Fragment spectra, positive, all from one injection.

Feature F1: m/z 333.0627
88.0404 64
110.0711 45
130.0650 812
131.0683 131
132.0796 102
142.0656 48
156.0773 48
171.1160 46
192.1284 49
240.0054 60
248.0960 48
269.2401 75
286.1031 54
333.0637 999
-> Tentatively Sulfadimethoxine, COc1cc(NS(=O)(=O)c2ccc(N)cc2)nc(OC)n1 (C12H14N4O4S, [M+Na]+). Likely class: Benzene and substituted derivatives. Another ion of the same compound would help confirm this. RT 203 s.
Assigned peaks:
  333.0637 precursor
  240.0054 C6H7N3NaO4S+ (C6H7N lost)
  156.0773 C6H10N3O2+
  130.0650 C9H8N+
  110.0711 C5H8N3+

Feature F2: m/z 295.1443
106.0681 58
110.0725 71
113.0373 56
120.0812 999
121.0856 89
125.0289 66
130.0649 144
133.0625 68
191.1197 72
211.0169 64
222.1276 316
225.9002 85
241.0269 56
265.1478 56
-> C18H19N2O2+; most likely C18H18N2O2 as [M+H]+. No structure assigned. RT 207 s.
Assigned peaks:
  222.1276 C16H16N+ (C2H3NO2 lost)
  130.0649 C9H8N+
  120.0812 C8H10N+

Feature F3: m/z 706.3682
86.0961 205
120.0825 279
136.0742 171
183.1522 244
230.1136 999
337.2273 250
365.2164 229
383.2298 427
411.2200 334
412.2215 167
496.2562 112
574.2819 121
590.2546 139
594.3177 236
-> Low-mass fragments fit 86.0961 C5H12N+. Often a marker: 86.0961 (leucine or isoleucine immonium); isomers are possible. No confident formula. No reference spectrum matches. RT 208 s.

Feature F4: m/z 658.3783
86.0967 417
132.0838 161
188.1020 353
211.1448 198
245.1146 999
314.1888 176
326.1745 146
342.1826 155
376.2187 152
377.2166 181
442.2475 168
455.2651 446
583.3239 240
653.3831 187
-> Low-mass fragments fit 86.0967 C5H12N+. Often a marker: 86.0967 (leucine or isoleucine immonium); isomers are possible. No confident formula. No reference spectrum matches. RT 213 s.

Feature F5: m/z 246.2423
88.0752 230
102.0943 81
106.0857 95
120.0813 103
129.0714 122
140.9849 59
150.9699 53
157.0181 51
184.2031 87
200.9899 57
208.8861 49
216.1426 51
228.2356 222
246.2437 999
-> Ion formula C14H32NO2+; adduct and structure open. RT 218 s.

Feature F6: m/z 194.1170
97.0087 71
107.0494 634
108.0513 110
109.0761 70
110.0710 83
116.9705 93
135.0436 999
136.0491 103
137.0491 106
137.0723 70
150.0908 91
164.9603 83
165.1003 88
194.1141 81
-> Ion formula C11H16NO2+; adduct and structure open. This scan alone may not settle the call. RT 226 s.
Assigned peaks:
  150.0908 C9H12NO+ (C2H4O lost)
  135.0436 C8H7O2+ (C3H9N lost)
  107.0494 C7H7O+ (C4H9NO lost)
Chance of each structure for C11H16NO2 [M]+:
  (4-carboxyphenyl)methyl-trimethylazanium, C[N+](C)(C)Cc1ccc(C(=O)O)cc1: 0.24
  not listed: 0.76

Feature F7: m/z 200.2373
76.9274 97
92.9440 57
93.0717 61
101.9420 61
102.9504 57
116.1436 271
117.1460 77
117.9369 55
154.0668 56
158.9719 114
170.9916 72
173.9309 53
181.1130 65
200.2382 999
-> Ion formula C13H30N+; adduct and structure open. RT 229 s.

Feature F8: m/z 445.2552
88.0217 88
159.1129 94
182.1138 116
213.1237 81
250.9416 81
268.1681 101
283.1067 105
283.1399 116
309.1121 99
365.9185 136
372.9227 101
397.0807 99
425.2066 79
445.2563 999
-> Ion formula probably C24H38NaO6+. Another ion of the same compound would help confirm this. RT 240 s.

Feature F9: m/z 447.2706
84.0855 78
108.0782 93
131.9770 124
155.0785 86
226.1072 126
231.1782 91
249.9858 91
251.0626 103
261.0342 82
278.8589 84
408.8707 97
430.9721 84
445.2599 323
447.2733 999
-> No confident formula. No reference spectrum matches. RT 245 s.

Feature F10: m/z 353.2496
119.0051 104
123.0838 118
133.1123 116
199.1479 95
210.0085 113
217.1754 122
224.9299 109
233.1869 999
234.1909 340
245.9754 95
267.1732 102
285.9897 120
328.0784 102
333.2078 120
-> Ion formula probably C24H33O2+. This scan alone may not settle the call. Much of the strong signal is not assigned to this ion. RT 246 s.

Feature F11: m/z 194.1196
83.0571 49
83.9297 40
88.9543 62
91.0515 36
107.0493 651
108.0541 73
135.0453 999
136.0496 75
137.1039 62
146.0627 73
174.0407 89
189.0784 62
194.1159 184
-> Neutral losses: C3H9N to 135.0453. Low-mass fragments fit 107.0493 C7H7O+. No confident formula. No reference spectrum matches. RT 250 s.

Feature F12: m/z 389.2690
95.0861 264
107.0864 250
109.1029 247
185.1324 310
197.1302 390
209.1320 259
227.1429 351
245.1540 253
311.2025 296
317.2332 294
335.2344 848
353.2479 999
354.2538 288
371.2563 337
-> Ion formula C24H37O4+; adduct and structure open. RT 265 s.

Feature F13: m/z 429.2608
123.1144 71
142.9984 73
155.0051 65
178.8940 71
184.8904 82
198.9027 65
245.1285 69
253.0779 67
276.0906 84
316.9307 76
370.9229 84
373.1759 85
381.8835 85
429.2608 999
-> Ion formula probably C24H38NaO5+. This scan alone may not settle the call. RT 265 s.

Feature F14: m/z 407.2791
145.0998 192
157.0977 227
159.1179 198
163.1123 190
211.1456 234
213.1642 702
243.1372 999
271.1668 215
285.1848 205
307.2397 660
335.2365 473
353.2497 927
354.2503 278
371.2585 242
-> Ion formula C24H39O5+; adduct and structure open. This scan alone may not settle the call. RT 267 s.

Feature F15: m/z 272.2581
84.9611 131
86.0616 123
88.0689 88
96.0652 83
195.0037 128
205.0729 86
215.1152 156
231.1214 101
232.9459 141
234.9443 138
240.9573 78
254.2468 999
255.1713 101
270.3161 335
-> Ion formula C16H34NO2+; adduct and structure open. Much of the strong signal is not assigned to this ion. RT 271 s.

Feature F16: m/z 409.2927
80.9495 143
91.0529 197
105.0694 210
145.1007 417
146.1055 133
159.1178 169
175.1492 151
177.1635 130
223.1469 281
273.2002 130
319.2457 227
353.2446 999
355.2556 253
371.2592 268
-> Ion formula probably C24H41O5+. This scan alone may not settle the call. RT 280 s.

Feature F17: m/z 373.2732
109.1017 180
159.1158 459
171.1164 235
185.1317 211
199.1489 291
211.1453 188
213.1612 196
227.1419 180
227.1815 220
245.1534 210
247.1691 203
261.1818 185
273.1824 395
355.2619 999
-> Ion formula C24H37O3+; adduct and structure open. RT 288 s.

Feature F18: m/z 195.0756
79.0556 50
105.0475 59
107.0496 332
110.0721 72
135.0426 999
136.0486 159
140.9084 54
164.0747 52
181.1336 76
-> C9H11N2O3+; most likely C9H10N2O3 as [M+H]+. No structure assigned. RT 289 s.

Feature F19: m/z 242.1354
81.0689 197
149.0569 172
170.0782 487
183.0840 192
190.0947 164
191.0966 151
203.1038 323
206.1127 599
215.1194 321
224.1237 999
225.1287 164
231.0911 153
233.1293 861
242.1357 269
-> Neutral losses: H2O to 224.1237. No confident formula. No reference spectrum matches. RT 294 s.

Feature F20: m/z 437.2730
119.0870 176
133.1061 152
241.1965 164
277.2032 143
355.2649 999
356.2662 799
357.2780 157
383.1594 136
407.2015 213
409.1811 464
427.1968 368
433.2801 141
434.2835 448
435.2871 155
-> Ion formula probably C25H41O4S+. This scan alone may not settle the call. Much of the strong signal is not assigned to this ion. RT 294 s.

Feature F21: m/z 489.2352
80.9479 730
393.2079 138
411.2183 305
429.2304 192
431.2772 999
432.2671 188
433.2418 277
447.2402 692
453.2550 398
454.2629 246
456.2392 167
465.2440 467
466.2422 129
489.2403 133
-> No confident formula. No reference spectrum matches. RT 295 s.

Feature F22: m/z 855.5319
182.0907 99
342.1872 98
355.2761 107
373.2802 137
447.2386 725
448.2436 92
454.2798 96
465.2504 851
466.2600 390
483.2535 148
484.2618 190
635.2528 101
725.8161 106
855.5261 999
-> No confident formula. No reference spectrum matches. RT 296 s.

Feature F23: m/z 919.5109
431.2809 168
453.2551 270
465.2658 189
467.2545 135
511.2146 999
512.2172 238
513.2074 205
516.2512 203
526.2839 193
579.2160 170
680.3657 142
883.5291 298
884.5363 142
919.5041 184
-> No confident formula. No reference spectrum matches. RT 297 s.

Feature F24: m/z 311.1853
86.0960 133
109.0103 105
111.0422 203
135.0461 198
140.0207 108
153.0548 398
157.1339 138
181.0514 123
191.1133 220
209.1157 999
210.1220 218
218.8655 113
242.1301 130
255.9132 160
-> Low-mass fragments fit 157.1339 C8H17N2O+, 153.0548 C8H9O3+, 86.0960 C5H12N+. No confident formula. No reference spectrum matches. RT 307 s.

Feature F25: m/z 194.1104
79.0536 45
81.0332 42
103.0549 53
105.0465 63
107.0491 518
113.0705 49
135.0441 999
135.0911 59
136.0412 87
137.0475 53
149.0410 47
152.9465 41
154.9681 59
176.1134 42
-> No confident formula. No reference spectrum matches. RT 322 s.

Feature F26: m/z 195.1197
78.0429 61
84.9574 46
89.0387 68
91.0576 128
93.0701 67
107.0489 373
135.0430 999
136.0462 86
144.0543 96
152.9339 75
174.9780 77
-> Ion formula probably C11H16NO2+. What was isolated is the M+1 isotope of that ion. RT 327 s.

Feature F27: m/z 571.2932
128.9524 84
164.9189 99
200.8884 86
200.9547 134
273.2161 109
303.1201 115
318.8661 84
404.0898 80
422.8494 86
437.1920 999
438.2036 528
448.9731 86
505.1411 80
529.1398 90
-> Ion formula probably C32H43O9+. This scan alone may not settle the call. RT 332 s.

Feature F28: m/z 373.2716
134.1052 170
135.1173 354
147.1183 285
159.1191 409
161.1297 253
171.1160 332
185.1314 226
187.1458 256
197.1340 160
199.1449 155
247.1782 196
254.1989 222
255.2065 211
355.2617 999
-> Ion formula C24H37O3+; adduct and structure open. This scan alone may not settle the call. Much of the strong signal is not assigned to this ion. RT 337 s.

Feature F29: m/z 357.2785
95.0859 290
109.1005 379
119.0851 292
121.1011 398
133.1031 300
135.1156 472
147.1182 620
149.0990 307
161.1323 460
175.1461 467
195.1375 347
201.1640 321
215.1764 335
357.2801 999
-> Ion formula C24H37O2+; adduct and structure open. RT 348 s.

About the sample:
Acquired on: maXis
Study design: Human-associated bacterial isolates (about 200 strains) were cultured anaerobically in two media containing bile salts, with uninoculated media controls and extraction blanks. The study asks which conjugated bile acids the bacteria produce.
Sample: method: polar C18 reverse phase, positive ESI, maXis Q-ToF; time: 72 h anaerobic incubation; extract: methanol; run type: medium control
Data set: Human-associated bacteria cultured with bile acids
